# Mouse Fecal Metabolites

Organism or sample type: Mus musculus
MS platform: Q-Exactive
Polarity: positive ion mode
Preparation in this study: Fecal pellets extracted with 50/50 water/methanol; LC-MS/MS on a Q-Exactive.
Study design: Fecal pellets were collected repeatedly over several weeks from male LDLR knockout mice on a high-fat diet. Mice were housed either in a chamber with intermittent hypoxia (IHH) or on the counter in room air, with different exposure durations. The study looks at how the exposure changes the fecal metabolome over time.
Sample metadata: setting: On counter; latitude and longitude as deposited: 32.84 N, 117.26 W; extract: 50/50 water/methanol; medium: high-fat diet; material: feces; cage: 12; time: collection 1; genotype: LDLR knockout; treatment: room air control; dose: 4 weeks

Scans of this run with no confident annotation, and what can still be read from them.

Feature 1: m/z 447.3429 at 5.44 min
447.3474,4 = C28H47O4+ precursor
415.3086,4
414.3067,5
191.1084,4
151.0756,18 = C9H11O2+
150.0996,8
149.0962,60 = C10H13O+
138.0914,8
135.1184,4
122.0683,14
121.1028,4
121.0650,100 = C8H9O+
120.0821,6
109.1025,5
107.0865,4 = C8H11+
105.0710,6 = C8H9+
95.0854,8 = C7H11+
89.0602,4
83.0865,4
81.0700,7 = C6H9+
71.0864,5 = C5H11+
69.0707,5 = C5H9+
57.0707,5 = C4H9+
What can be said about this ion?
Best ion formula, uncertain: C28H47O4+. A better scan would help confirm this.
Possible structures for C28H46O4 [M+H]+ (probability): 13'-Carboxy-gamma-tocopherol, Cc1c(O)cc2c(c1C)OC(C)(CCCC(C)CCCC(C)CCCC(C)C(=O)O)CC2: 0.24 | COc1cc(C)c2c(c1)CCC(C)(CCCC(C)CCCC(C)CCCC(C)C(=O)O)O2: 0.03 | none of these: 0.73

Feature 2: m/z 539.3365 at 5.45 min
367.3208,12 = C23H43O3+
281.0778,15 = C10H18O7P+
155.0105,17 = C3H8O5P+
146.0894,9
145.0861,100 = C7H13O3+
98.9842,4 = H4O4P+
97.1012,5 = C7H13+
95.0856,4
89.0597,4 = C4H9O2+
83.0856,4 = C6H11+
81.0700,3
71.0494,14 = C4H7O+
69.0703,4
57.0703,4
57.0340,5 = C3H5O+
What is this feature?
Best ion formula, uncertain: C26H52O9P+.

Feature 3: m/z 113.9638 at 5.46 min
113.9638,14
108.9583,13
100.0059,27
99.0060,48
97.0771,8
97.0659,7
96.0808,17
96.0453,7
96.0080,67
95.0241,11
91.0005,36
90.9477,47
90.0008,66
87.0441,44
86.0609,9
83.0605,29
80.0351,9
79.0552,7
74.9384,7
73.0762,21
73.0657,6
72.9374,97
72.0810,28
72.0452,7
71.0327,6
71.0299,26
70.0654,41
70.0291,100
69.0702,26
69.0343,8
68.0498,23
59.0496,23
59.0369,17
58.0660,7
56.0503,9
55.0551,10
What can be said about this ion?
Probably not a sample metabolite as such: iron adduct ion, FeC2H4NO+.

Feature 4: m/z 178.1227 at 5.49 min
178.1228,100 = C11H16NO+ precursor
155.9748,10
137.0824,25 = C8H11NO+•
136.0890,3
121.1027,3
120.0544,4
119.0493,51 = C8H7O+ loss of C3H9N
116.9721,7
113.9651,3
109.1023,2 = C8H13+ loss of C3H3NO
96.0563,2
95.0866,3 = C7H11+ loss of C4H5NO
95.0614,6
91.0542,11 = C7H7+ loss of C4H9NO
88.0216,9
81.0709,3 = C6H9+ loss of C5H7NO
58.0656,19 = C3H8N+
Identity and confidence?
Likely formula C11H16NO ([M]+, ion C11H16NO+).
Possible structures for C11H16NO [M]+ (probability): (2-formylphenyl)methyl-trimethylazanium, C[N+](C)(C)Cc1ccccc1C=O: 0.34 | trimethyl(phenacyl)azanium, C[N+](C)(C)CC(=O)c1ccccc1: 0.18 | (3-formylphenyl)methyl-trimethylazanium, C[N+](C)(C)Cc1cccc(C=O)c1: 0.16 | (4-formylphenyl)methyl-trimethylazanium, C[N+](C)(C)Cc1ccc(C=O)cc1: 0.05 | none of these: 0.27

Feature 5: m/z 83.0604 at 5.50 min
83.0605,49 = C4H7N2+ precursor
57.0533,5
56.0500,100 = C3H6N+ loss of HCN
What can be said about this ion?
Likely formula C4H6N2 ([M+H]+, ion C4H7N2+).
Possible structures for C4H6N2 [M+H]+ (probability): Fomepizole, Cc1cn[nH]c1: 0.29 | 4-methylimidazole, Cc1cnc[nH]1: 0.08 | 1-Methylimidazole, Cn1ccnc1: 0.08 | 2-Methylimidazole, Cc1ncc[nH]1: 0.04 | none of these: 0.51

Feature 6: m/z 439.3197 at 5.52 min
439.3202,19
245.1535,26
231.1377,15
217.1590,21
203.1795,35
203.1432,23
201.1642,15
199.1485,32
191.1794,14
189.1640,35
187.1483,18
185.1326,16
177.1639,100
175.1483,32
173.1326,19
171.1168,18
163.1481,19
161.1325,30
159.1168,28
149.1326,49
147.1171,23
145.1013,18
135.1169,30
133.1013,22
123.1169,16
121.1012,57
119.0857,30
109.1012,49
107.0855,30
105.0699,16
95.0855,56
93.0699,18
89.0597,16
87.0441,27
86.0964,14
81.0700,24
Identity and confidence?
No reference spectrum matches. No formula scored well. By mass alone: 173.1326 C13H17+, 171.1168 C13H15+, 163.1481 C12H19+, 161.1325 C12H17+, 159.1168 C12H15+, 149.1326 C11H17+, 147.1171 C11H15+, 145.1013 C11H13+, 135.1169 C10H15+, 133.1013 C10H13+, 123.1169 C9H15+, 121.1012 C9H13+, 119.0857 C9H11+, 109.1012 C8H13+, 107.0855 C8H11+, 105.0699 C8H9+, 95.0855 C7H11+, 93.0699 C7H9+, 89.0597 C4H9O2+, 87.0441 C4H7O2+, 86.0964 C5H12N+, 81.0700 C6H9+. Commonly read as 89.0597 (polyethylene glycol unit), though other structures fit.

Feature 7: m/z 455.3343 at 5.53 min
455.3345,100 = C24H48NaO6+ precursor
439.3199,9
245.1528,4
229.0470,7
217.1620,5
203.1826,6
201.1640,4 = C15H21+
199.1484,5 = C15H19+
189.1637,7 = C14H21+
187.1489,5 = C14H19+
185.1332,4 = C14H17+
177.1639,27 = C13H21+
175.1483,8 = C13H19+
173.1328,7 = C13H17+
173.0210,7
161.1323,8 = C12H17+
159.1169,6 = C12H15+
155.0104,48
149.1326,11 = C11H17+
147.1189,4
135.1169,7 = C10H15+
133.1030,5
121.1012,11 = C9H13+
119.0857,7 = C9H11+
115.0367,42 = C3H8NaO3+
109.1013,9 = C8H13+
107.0856,7 = C8H11+
98.9842,20
97.1013,4 = C7H13+
95.0855,12 = C7H11+
86.0965,4
83.0856,4 = C6H11+
81.0700,5 = C6H9+
70.0654,4
69.0701,5 = C5H9+
57.0704,4 = C4H9+
Best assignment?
Likely formula C24H48O6 ([M+Na]+, ion C24H48NaO6+). A better scan would help confirm this.

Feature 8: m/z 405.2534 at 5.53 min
405.2535,63 = C26H33N2O2+ precursor
391.2293,6
390.2255,28
389.2223,40 = C25H29N2O2+ loss of CH4
388.2254,4 = C26H30NO2+ loss of NH3
387.2893,6
350.1941,29
349.1907,100 = C22H25N2O2+ loss of C4H8
347.1739,6 = C22H23N2O2+ loss of C4H10
334.1657,9
333.1621,10 = C21H21N2O2+ loss of C5H12
332.1633,16 = C22H22NO2+ loss of C4H11N
304.1320,3
230.1543,3
218.1538,6 = C14H20NO+
216.1382,7 = C14H18NO+
204.1213,8
203.1178,47 = C12H15N2O+
202.1224,6 = C13H16NO+
188.1070,13 = C12H14NO+
188.0935,5
186.0849,3
185.0811,5
184.0734,3
169.0262,4
163.0753,8 = C10H11O2+
157.0130,6
149.0600,5 = C9H9O2+
135.1172,3
130.0218,5
129.0183,12
123.0441,13 = C7H7O2+
121.1011,4 = C9H13+
109.1008,3
95.0854,5 = C7H11+
81.0701,3
What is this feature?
Likely formula C26H32N2O2 ([M+H]+, ion C26H33N2O2+).

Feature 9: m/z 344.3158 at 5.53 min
328.2721,41
309.2459,35
298.2773,38
279.2352,41
278.2233,14
277.2151,83
173.1191,14
165.1290,11
149.1339,23
147.1180,22 = C11H15+
136.0794,60
135.1186,45
133.1024,15 = C10H13+
123.1178,14 = C9H15+
121.1012,62 = C9H13+
121.0945,12
119.0870,11
118.0698,36
111.1177,15 = C8H15+
109.1013,65 = C8H13+
107.0862,15 = C8H11+
106.0876,30
101.0427,13
99.0810,12 = C6H11O+
97.1021,40 = C7H13+
95.0856,100 = C7H11+
93.0706,28 = C7H9+
88.0762,13
83.0856,47 = C6H11+
81.0698,54 = C6H9+
71.0863,31 = C5H11+
71.0497,11 = C4H7O+
70.0659,44
69.0706,35 = C5H9+
67.0544,47 = C5H7+
57.0704,59 = C4H9+
Identity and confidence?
Best ion formula, uncertain: C20H42NO3+.

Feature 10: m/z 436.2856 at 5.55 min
421.3523,10
419.3524,36
401.3412,16
368.2225,12 = C23H30NO3+ loss of C5H8
313.1613,16
312.1583,71 = C19H22NO3+
239.1484,27
169.0260,40
163.0753,24 = C10H11O2+
149.0595,15 = C9H9O2+
137.0600,23 = C8H9O2+
133.1027,9
133.0861,37
131.0857,12 = C10H11+
123.0441,100 = C7H7O2+
119.0856,9 = C9H11+
117.0700,8 = C9H9+
112.9999,42
111.1169,9 = C8H15+
109.1013,16 = C8H13+
107.0854,9 = C8H11+
105.0699,31 = C8H9+
97.1012,19 = C7H13+
95.0854,27 = C7H11+
93.0698,13 = C7H9+
91.0541,14 = C7H7+
89.0597,54
85.1011,17 = C6H13+
83.0856,23 = C6H11+
81.0700,25 = C6H9+
79.0542,9 = C6H7+
71.0858,25 = C5H11+
69.0701,33 = C5H9+
67.0546,16 = C5H7+
57.0703,27 = C4H9+
55.0546,12 = C4H7+
What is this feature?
Likely formula C28H37NO3 ([M+H]+, ion C28H38NO3+). A better scan would help confirm this.

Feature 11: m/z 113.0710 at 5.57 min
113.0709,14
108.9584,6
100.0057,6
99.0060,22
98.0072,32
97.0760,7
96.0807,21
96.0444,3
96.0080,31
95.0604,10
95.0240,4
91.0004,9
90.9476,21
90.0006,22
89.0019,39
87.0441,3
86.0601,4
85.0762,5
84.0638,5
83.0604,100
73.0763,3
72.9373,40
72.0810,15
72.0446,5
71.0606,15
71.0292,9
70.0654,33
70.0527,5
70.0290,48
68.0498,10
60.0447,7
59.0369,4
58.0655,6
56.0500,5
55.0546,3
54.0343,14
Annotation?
Best ion formula, uncertain: C5H9N2O+. This spectrum alone may not be enough to confirm it.

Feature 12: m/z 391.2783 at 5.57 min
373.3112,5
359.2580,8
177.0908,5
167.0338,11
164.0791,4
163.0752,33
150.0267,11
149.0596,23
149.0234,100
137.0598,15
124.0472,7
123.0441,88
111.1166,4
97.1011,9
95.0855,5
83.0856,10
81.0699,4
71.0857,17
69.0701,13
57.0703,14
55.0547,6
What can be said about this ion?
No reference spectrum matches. No formula scored well. By mass alone: 97.1011 C7H13+, 95.0855 C7H11+, 83.0856 C6H11+, 71.0857 C5H11+, 69.0701 C5H9+, 57.0703 C4H9+, 55.0547 C4H7+.

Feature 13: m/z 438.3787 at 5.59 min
421.3502,22 = C23H49O6+ loss of NH3
285.2202,9
273.2209,9
245.1895,23
239.1487,46 = C10H23O6+
227.1793,12 = C17H23+
219.1743,16 = C15H23O+
201.1640,13 = C15H21+
187.1483,11 = C14H19+
177.1637,13 = C13H21+
177.1144,12
175.1483,13 = C13H19+
173.1327,10 = C13H17+
161.1323,19 = C12H17+
159.1168,12 = C12H15+
149.1325,27 = C11H17+
147.1169,13 = C11H15+
139.1119,16 = C9H15O+
135.1168,24 = C10H15+
133.1027,13
133.0861,68
123.1169,14 = C9H15+
123.0442,10 = C7H7O2+
121.1012,18 = C9H13+
119.0856,15 = C9H11+
111.0804,13 = C7H11O+
109.1012,21 = C8H13+
107.0855,22 = C8H11+
95.0855,54 = C7H11+
93.0699,13 = C7H9+
89.0597,100
87.0441,13 = C4H7O2+
85.1012,22 = C6H13+
81.0700,16 = C6H9+
71.0858,33 = C5H11+
57.0703,34 = C4H9+
Identity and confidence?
Likely formula C23H48O6 ([M+NH4]+, ion C23H52NO6+). Likely class: Organooxygen compounds. A better scan would help confirm this.
Possible structures for C23H48O6 [M+NH4]+ (probability): 2-[2-[2-[2-(2-tridecoxyethoxy)ethoxy]ethoxy]ethoxy]ethanol, CCCCCCCCCCCCCOCCOCCOCCOCCOCCO: 0.30 | none of these: 0.70

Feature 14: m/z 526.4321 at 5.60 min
509.4047,4
447.3490,4
342.3083,3
341.3043,14
328.2093,3
327.2009,27 = C14H31O8+
313.2727,5
285.2415,11 = C17H33O3+
239.1520,3
177.1121,18
155.0103,6
145.0860,9 = C7H13O3+
134.0893,4
133.0861,69
109.1023,3
106.0499,5
95.0855,4
90.0630,4
89.0597,100
88.0393,11
87.0447,3
85.1012,15 = C6H13+
71.0858,19 = C5H11+
57.0703,19 = C4H9+
What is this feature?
Best ion formula, uncertain: C27H60NO8+.
Possible structures for C27H56O8 [M+NH4]+ (probability): CCCCCCCCCCCCCOCCOCCOCCOCCOCCOCCOCCO: 0.23 | CC(C)CCCCCCCCCCOCCOCCOCCOCCOCCOCCOCCO: 0.03 | CCCCCCCCCCCC(C)OCCOCCOCCOCCOCCOCCOCCO (in silico): 0.03 | none of these: 0.71

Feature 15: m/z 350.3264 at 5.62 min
335.2939,17
333.3011,5 = C19H41O4+ loss of NH3
152.1000,8
151.0965,100 = C6H15O4+
133.0860,17
123.1169,7 = C9H15+
121.1011,4
109.1012,11 = C8H13+
107.0704,6 = C4H11O3+
99.1168,3
97.1013,3
95.0854,17 = C7H11+
93.0698,3
90.0630,3
89.0597,86
85.1012,20 = C6H13+
83.0856,5 = C6H11+
81.0700,17 = C6H9+
73.0284,3
71.0858,33 = C5H11+
69.0702,6 = C5H9+
67.0545,8 = C5H7+
57.0703,32 = C4H9+
Which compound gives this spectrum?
[M+NH4]+ of C19H40O4; a weak lead is 2-[2-(2-tridecoxyethoxy)ethoxy]ethanol, CCCCCCCCCCCCCOCCOCCOCCO or something close to it.
Possible structures for C19H40O4 [M+NH4]+ (probability): 2-[2-(2-tridecoxyethoxy)ethoxy]ethanol, CCCCCCCCCCCCCOCCOCCOCCO: 0.56 | 2-[2-[2-(11-methyldodecoxy)ethoxy]ethoxy]ethanol, CC(C)CCCCCCCCCCOCCOCCOCCO: 0.07 | none of these: 0.37

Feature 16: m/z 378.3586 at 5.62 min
361.3114,12
347.2574,22
196.1288,6
195.1228,26
151.0966,19 = C6H15O4+
133.0860,27
124.0483,4
123.0441,100
118.0863,15
116.0706,57
109.1024,6 = C8H13+
107.0866,5 = C8H11+
107.0713,6 = C4H11O3+
97.1021,6 = C7H13+
90.0638,6
89.0597,62
85.1012,13 = C6H13+
85.0654,3
83.0861,5 = C6H11+
81.0706,7 = C6H9+
73.0293,6 = C3H5O2+
72.0810,17
71.0858,21 = C5H11+
70.0654,30
69.0702,10 = C5H9+
57.0703,25 = C4H9+
Annotation?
Ion formula C21H48NO4+; adduct and structure open. A better scan would help confirm this.
